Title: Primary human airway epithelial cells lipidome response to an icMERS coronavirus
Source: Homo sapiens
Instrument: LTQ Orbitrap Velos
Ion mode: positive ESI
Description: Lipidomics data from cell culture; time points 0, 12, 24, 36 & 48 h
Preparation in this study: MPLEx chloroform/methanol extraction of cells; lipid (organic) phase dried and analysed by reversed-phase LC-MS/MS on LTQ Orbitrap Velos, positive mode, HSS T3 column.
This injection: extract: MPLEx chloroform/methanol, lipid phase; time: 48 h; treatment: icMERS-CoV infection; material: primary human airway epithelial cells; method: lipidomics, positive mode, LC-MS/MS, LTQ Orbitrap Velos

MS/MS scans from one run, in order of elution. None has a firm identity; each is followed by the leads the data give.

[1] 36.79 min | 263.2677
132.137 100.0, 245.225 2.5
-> Tentative composition C14H35N2O2+. Estimated probability 0.74.
Assigned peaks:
- 132.137 = C7H18NO+

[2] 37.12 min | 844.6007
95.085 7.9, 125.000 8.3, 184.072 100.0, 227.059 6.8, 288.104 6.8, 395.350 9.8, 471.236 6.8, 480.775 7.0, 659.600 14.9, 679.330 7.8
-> Likely formula C46H86NO10P ([M+H]+, ion C46H87NO10P+). Class: Glycerophospholipids. Estimated probability 0.77.
Assigned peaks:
- 95.085 = C7H11+
- 125.000 = C2H6O4P+
- 184.072 = C5H15NO4P+
- 395.350 = C25H47O3+

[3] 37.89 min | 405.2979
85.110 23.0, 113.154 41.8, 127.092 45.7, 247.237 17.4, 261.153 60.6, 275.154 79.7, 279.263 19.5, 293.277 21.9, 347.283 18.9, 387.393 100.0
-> The ion is C25H41O4+. A better scan would help confirm this. Much of the strong signal is not assigned to this ion.

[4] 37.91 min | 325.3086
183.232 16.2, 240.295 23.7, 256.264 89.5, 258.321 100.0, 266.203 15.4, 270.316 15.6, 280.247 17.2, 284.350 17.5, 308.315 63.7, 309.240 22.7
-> The ion is C21H41O2+. A better scan would help confirm this. Much of the strong signal is not assigned to this ion.

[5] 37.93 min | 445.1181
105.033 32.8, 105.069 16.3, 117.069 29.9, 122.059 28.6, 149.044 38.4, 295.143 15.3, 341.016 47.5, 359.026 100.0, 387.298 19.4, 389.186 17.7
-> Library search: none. Formula: undetermined. By mass alone: 117.069 C9H9+, 105.069 C8H9+.

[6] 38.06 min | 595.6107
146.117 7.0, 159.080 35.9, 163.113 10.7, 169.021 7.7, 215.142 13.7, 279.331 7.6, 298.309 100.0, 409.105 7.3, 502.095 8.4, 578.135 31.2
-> Possibly a dimer of the ion at 298.309. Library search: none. Formula: undetermined. By mass alone: 146.117 C7H16NO2+.

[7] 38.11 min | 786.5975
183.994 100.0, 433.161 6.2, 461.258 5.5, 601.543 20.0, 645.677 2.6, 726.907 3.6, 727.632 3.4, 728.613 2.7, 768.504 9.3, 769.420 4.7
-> Tentative composition C44H85NO8P+. Class: Glycerophospholipids. Estimated probability 0.77.

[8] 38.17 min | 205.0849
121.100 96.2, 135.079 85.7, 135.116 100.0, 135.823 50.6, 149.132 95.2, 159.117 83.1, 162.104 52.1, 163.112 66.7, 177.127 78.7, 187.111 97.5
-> Tentative composition C12H13O3+. The call may need more than this one scan.
